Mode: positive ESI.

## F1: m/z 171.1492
# Intense (30-100%)
171.1494 [C9H19N2O+ precursor],89.0714 [C3H9N2O+ (loss of C6H10)],72.0450 [C3H6NO+ (loss of C6H13N)]
# Moderate (10-30%)
100.1125 [C6H14N+ (loss of C3H5NO)],83.0862 [C6H11+ (loss of C3H8N2O)],55.0549 [C4H7+]
# Faint (0-10%)
100.9601,90.0077
Assignment: Ion C9H19N2O+, likely [M+H]+ of C9H18N2O; structure open. Estimated probability 0.89. Observed at 7.3 min.
Candidates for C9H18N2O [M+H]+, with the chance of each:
- 3-Cyclohexyl-1,1-dimethylurea, CN(C)C(=O)NC1CCCCC1, p=0.28
- none of these, p=0.72

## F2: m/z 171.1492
# Intense (30-100%)
171.1489 [C9H19N2O+ precursor],89.0714 [C3H9N2O+ (loss of C6H10)],72.0450 [C3H6NO+ (loss of C6H13N)]
# Moderate (10-30%)
100.1122 [C6H14N+ (loss of C3H5NO)],83.0860 [C6H11+ (loss of C3H8N2O)],55.0548 [C4H7+]
# Faint (0-10%)
80.0365
Assignment: Ion C9H19N2O+, likely [M+H]+ of C9H18N2O; structure open. Estimated probability 0.89. Observed at 7.0 min.
Candidates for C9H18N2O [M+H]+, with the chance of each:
- 3-Cyclohexyl-1,1-dimethylurea, CN(C)C(=O)NC1CCCCC1, p=0.28
- none of these, p=0.72

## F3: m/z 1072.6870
# Intense (30-100%)
1072.6868 [C54H95N7NaO13+ precursor]
# Moderate (10-30%)
391.2656 [C14H36N6NaO5+],320.2316 [C16H31N3NaO2+]
# Faint (0-10%)
973.6192 [C49H86N6NaO12+ (loss of C5H9NO)],959.5981 [C51H83N4O13+],860.5366,846.5126,770.5455,756.5255,707.4317,693.4195,685.4890,594.3488,481.2650
Assignment: Ion C54H95N7NaO13+, likely [M+Na]+ of C54H95N7O13; structure open. Class: Peptidomimetics. Estimated probability 0.85. Observed at 6.4 min.
Candidates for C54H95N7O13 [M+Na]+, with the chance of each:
- Surfactin D, CC(C)CCCCCCCCCCC1CC(=O)NC(CCC(=O)O)C(=O)NC(CC(C)C)C(=O)NC(CC(C)C)C(=O)NC(C(C)C)C(=O)NC(CC(=O)O)C(=O)NC(CC(C)C)C(=O)NC(CC(C)C)C(=O)O1, p=0.08
- CCCC1NC(=O)C(CCC(=O)O)NC(=O)CC(CCCCCCCCCCCC(C)C)OC(=O)C(C(C)C)NC(=O)C(CC(C)C)NC(=O)C(CC(=O)O)NC(=O)C(CC(C)C)NC(=O)C(CC(C)C)NC1=O, p=0.04
- none of these, p=0.88

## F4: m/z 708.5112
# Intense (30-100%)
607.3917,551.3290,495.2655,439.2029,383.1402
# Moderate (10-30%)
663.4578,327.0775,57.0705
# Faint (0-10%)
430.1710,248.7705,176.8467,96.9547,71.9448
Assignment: Fragments with one fitting formula: 57.0705 C4H9+. Tentative formulas, best first: C44H71NO4P+ (76% of fragment height). Observed at 6.4 min.

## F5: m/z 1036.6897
# Intense (30-100%)
86.0969 [C5H12N+]
# Moderate (10-30%)
370.2560,352.2466 [C16H30N7O2+],227.1744,219.8731,201.1224,199.1806 [C11H23N2O+],84.0445 [C4H6NO+],72.0811 [C4H10N+]
# Faint (0-10%)
465.3322 [C26H45N2O5+],441.2702,328.1852,219.8961,102.0552 [C4H8NO2+]
Assignment: Ion C53H94N7O13+, likely [M+H]+ of C53H93N7O13; structure open. Estimated probability 0.97. Observed at 6.5 min.
Candidates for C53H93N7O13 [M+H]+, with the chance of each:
- Surfactin C, CC(C)CCCCCCCCCC1CC(O)=NC(CCC(=O)O)C(O)=NC(CC(C)C)C(O)=NC(CC(C)C)C(O)=NC(C(C)C)C(O)=NC(CC(=O)O)C(O)=NC(CC(C)C)C(O)=NC(CC(C)C)C(=O)O1, p=0.30
- CCCCCCCCCCCCC1CC(=O)NC(CCC(=O)O)C(=O)NC(CC(C)C)C(=O)NC(CC(C)C)C(=O)NC(C(C)C)C(=O)NC(CC(=O)O)C(=O)NC(CC(C)C)C(=O)NC(CC(C)C)C(=O)O1, p=0.15
- CC(C)CCCCCCCCCCC1OC(=O)C(CC(C)C)NC(=O)C(CC(C)C)NC(=O)C(CC(=O)O)NC(=O)C(C(C)C)NC(=O)C(CC(C)C)NC(=O)C(CC(C)C)NC(=O)C(CCC(=O)O)NC1=O, p=0.07
- CCC(C)CCCCCCCCC1CC(O)=NC(CCC(=O)O)C(O)=NC(CC(C)C)C(O)=NC(CC(C)C)C(O)=NC(C(C)C)C(O)=NC(CC(=O)O)C(O)=NC(CC(C)C)C(O)=NC(CC(C)C)C(=O)O1, p=0.06
- CCC(C)CCCCCCCCC1CC(=O)NC(CCC(=O)O)C(=O)NC(CC(C)C)C(=O)NC(CC(C)C)C(=O)NC(C(C)C)C(=O)NC(CC(=O)O)C(=O)NC(CC(C)C)C(=O)NC(C(C)CC)C(=O)O1, p=0.05
- none of these, p=0.37

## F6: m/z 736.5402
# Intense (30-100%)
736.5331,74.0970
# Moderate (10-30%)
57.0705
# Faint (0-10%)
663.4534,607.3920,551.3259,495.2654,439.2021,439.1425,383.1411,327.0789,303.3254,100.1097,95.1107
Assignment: Fragments with one fitting formula: 74.0970 C4H12N+. Tentative formulas, best first: C48H70N3O3+ (75% of fragment height). Observed at 6.6 min.

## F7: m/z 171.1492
# Intense (30-100%)
171.1494 [C9H19N2O+ precursor],89.0714 [C3H9N2O+ (loss of C6H10)],72.0450 [C3H6NO+ (loss of C6H13N)]
# Moderate (10-30%)
100.1120 [C6H14N+ (loss of C3H5NO)],83.0858 [C6H11+ (loss of C3H8N2O)],55.0548 [C4H7+]
# Faint (0-10%)
64.9834,50.0126
Assignment: Ion C9H19N2O+, likely [M+H]+ of C9H18N2O; structure open. Estimated probability 0.89. Observed at 7.1 min.
Candidates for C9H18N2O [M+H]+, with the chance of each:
- 3-Cyclohexyl-1,1-dimethylurea, CN(C)C(=O)NC1CCCCC1, p=0.28
- none of these, p=0.72

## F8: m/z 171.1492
# Intense (30-100%)
171.1490 [C9H19N2O+ precursor],89.0715 [C3H9N2O+ (loss of C6H10)],72.0450 [C3H6NO+ (loss of C6H13N)]
# Moderate (10-30%)
100.1122 [C6H14N+ (loss of C3H5NO)],83.0858 [C6H11+ (loss of C3H8N2O)]
# Faint (0-10%)
112.1477,86.0004,55.0548 [C4H7+]
Assignment: Ion C9H19N2O+, likely [M+H]+ of C9H18N2O; structure open. Estimated probability 0.89. Observed at 7.7 min.
Candidates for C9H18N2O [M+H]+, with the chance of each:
- 3-Cyclohexyl-1,1-dimethylurea, CN(C)C(=O)NC1CCCCC1, p=0.28
- none of these, p=0.72

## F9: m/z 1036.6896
# Intense (30-100%)
86.0969 [C5H12N+]
# Moderate (10-30%)
465.3305,441.2690,370.2591 [C20H36NO5+],352.2478,328.1859 [C13H24N6O4+•],227.1754 [C12H23N2O2+],201.1228 [C9H17N2O3+],199.1799 [C11H23N2O+],102.0552 [C4H8NO2+],84.0449 [C4H6NO+]
# Faint (0-10%)
685.4468,483.3429 [C26H47N2O6+],229.1180 [C10H17N2O4+]
Assignment: Ion C53H94N7O13+, likely [M+H]+ of C53H93N7O13; structure open. Estimated probability 0.99. Observed at 6.4 min.
Candidates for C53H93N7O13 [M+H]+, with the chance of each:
- Surfactin C, CC(C)CCCCCCCCCC1CC(O)=NC(CCC(=O)O)C(O)=NC(CC(C)C)C(O)=NC(CC(C)C)C(O)=NC(C(C)C)C(O)=NC(CC(=O)O)C(O)=NC(CC(C)C)C(O)=NC(CC(C)C)C(=O)O1, p=0.30
- CCCCCCCCCCCCC1CC(=O)NC(CCC(=O)O)C(=O)NC(CC(C)C)C(=O)NC(CC(C)C)C(=O)NC(C(C)C)C(=O)NC(CC(=O)O)C(=O)NC(CC(C)C)C(=O)NC(CC(C)C)C(=O)O1, p=0.15
- CC(C)CCCCCCCCCCC1OC(=O)C(CC(C)C)NC(=O)C(CC(C)C)NC(=O)C(CC(=O)O)NC(=O)C(C(C)C)NC(=O)C(CC(C)C)NC(=O)C(CC(C)C)NC(=O)C(CCC(=O)O)NC1=O, p=0.07
- CCC(C)CCCCCCCCC1CC(O)=NC(CCC(=O)O)C(O)=NC(CC(C)C)C(O)=NC(CC(C)C)C(O)=NC(C(C)C)C(O)=NC(CC(=O)O)C(O)=NC(CC(C)C)C(O)=NC(CC(C)C)C(=O)O1, p=0.06
- CCC(C)CCCCCCCCC1CC(=O)NC(CCC(=O)O)C(=O)NC(CC(C)C)C(=O)NC(CC(C)C)C(=O)NC(C(C)C)C(=O)NC(CC(=O)O)C(=O)NC(CC(C)C)C(=O)NC(C(C)CC)C(=O)O1, p=0.05
- none of these, p=0.37

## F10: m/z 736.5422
# Intense (30-100%)
74.0970 [C4H12N+]
# Moderate (10-30%)
495.2677 [C35H36NaO+],303.3331,57.0706 [C4H9+]
# Faint (0-10%)
720.4802,718.0189,687.2417,551.3247,439.2022,405.7749,383.1407 [C27H20NaO+],100.0048,73.0541,57.9148
Assignment: Ion formula probably C51H71NNaO+. This scan alone may not settle the call. Estimated probability 0.70. Observed at 6.7 min.

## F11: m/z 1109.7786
# Intense (30-100%)
86.0969 [C5H12N+]
# Moderate (10-30%)
685.4485,596.4232,483.3393,465.3308 [C22H41N8O3+],441.2715,370.2598,352.2488 [C20H34NO4+],229.1178 [C10H17N2O4+],227.1752 [C12H23N2O2+],201.1230 [C9H17N2O3+],199.1799 [C11H23N2O+],102.0552 [C4H8NO2+],84.0447 [C4H6NO+]
Assignment: Ion C57H105N8O13+, likely [M+NH4]+ of C57H101N7O13; structure open. Class: Peptidomimetics. Estimated probability 0.87. Observed at 6.3 min.

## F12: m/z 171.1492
# Intense (30-100%)
171.1494 [C9H19N2O+ precursor],89.0715 [C3H9N2O+ (loss of C6H10)],72.0450 [C3H6NO+ (loss of C6H13N)]
# Moderate (10-30%)
100.1125 [C6H14N+ (loss of C3H5NO)],83.0860 [C6H11+ (loss of C3H8N2O)]
# Faint (0-10%)
100.9083,55.0549 [C4H7+]
Assignment: Ion C9H19N2O+, likely [M+H]+ of C9H18N2O; structure open. Estimated probability 0.90. Observed at 7.8 min.
Candidates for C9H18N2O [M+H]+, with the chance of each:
- 3-Cyclohexyl-1,1-dimethylurea, CN(C)C(=O)NC1CCCCC1, p=0.28
- none of these, p=0.72

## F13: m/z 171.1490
# Intense (30-100%)
171.1492 [C9H19N2O+ precursor],89.0714 [C3H9N2O+ (loss of C6H10)],72.0450 [C3H6NO+ (loss of C6H13N)]
# Moderate (10-30%)
100.1125 [C6H14N+ (loss of C3H5NO)],83.0859 [C6H11+ (loss of C3H8N2O)],55.0549 [C4H7+]
# Faint (0-10%)
134.9486
Assignment: Ion C9H19N2O+, likely [M+H]+ of C9H18N2O; structure open. Estimated probability 0.89. Observed at 6.3 min.
Candidates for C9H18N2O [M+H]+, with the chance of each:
- 3-Cyclohexyl-1,1-dimethylurea, CN(C)C(=O)NC1CCCCC1, p=0.28
- none of these, p=0.72

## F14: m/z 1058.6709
# Intense (30-100%)
1058.6707 [C53H93N7NaO13+ precursor]
# Moderate (10-30%)
742.5081,481.2628,391.2673,320.2306
# Faint (0-10%)
945.5870 [C47H82N6NaO12+],832.5036,814.4927,707.4310,671.4719,594.3468,572.4037,463.2524,365.2519
Assignment: Ion C53H93N7NaO13+, likely [M+Na]+ of C53H93N7O13; structure open. Class: Peptidomimetics. Estimated probability 0.99. Observed at 6.2 min.
Candidates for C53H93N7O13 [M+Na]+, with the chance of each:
- Surfactin C, CC(C)CCCCCCCCCC1CC(O)=NC(CCC(=O)O)C(O)=NC(CC(C)C)C(O)=NC(CC(C)C)C(O)=NC(C(C)C)C(O)=NC(CC(=O)O)C(O)=NC(CC(C)C)C(O)=NC(CC(C)C)C(=O)O1, p=0.30
- CC(C)CCCCCCCCCCC1OC(=O)C(CC(C)C)NC(=O)C(CC(C)C)NC(=O)C(CC(=O)O)NC(=O)C(C(C)C)NC(=O)C(CC(C)C)NC(=O)C(CC(C)C)NC(=O)C(CCC(=O)O)NC1=O, p=0.10
- CCCCCCCCCCCCC1CC(=O)NC(CCC(=O)O)C(=O)NC(CC(C)C)C(=O)NC(CC(C)C)C(=O)NC(C(C)C)C(=O)NC(CC(=O)O)C(=O)NC(CC(C)C)C(=O)NC(CC(C)C)C(=O)O1, p=0.10
- CCC(C)CCCCCCCCC1CC(O)=NC(CCC(=O)O)C(O)=NC(CC(C)C)C(O)=NC(CC(C)C)C(O)=NC(C(C)C)C(O)=NC(CC(=O)O)C(O)=NC(CC(C)C)C(O)=NC(CC(C)C)C(=O)O1, p=0.06
- CCC(C)CCCCCCCCC1CC(=O)NC(CCC(=O)O)C(=O)NC(CC(C)C)C(=O)NC(CC(C)C)C(=O)NC(C(C)C)C(=O)NC(CC(=O)O)C(=O)NC(CC(C)C)C(=O)NC(C(C)CC)C(=O)O1, p=0.06
- none of these, p=0.38

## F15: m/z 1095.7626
# Intense (30-100%)
86.0969 [C5H12N+]
# Moderate (10-30%)
671.4342,483.3421,441.2708,370.2585 [C20H36NO5+],352.2476,328.1860 [C13H24N6O4+•],229.1177 [C10H17N2O4+],227.1753 [C12H23N2O2+],201.1231 [C9H17N2O3+],199.1806 [C11H23N2O+],185.1645 [C10H21N2O+],102.0553 [C4H8NO2+],84.0449 [C4H6NO+]
Assignment: Ion formula probably C56H103N8O13+. Estimated probability 0.53. Observed at 6.3 min.

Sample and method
The study covers: Botrytis cinerea, Bacillus subtilis
Instrument: Q Exactive HF
Method: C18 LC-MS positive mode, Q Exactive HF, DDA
Data set: Botrytis-Bacillus - Interaction
MassIVE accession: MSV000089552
